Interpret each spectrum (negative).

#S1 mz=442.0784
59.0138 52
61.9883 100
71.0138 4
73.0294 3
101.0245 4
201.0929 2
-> Tentative formulas, best first: C21H16NO10- (score 0.73, explains 87%); C13H22N3O10P2- (score 0.25, explains 90%). If C21H16NO10-: fragment formulas: 71.0138 C3H3O2-, 59.0138 C2H3O2-. CE 27.5.

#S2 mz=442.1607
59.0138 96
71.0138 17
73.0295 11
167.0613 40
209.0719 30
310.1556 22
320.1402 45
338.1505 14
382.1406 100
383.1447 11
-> Neutral losses: C2H4O2 to 382.1406. Small ions: 73.0295 C3H5O2-, 71.0138 C3H3O2-, 59.0138 C2H3O2-. CE 27.5.

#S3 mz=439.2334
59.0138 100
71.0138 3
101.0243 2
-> Tentative formulas, best first: C23H35O8- (score 0.89, explains 88%). The first would be C23H36O8 as [M-H]-. Small ions: 59.0138 C2H3O2-. CE 27.5.

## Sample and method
Organism listed for the study: Ficus carica
Instrument: Q Exactive
Study: Reference metabolome of Ficus carica, several tissues, redundant spectra removed
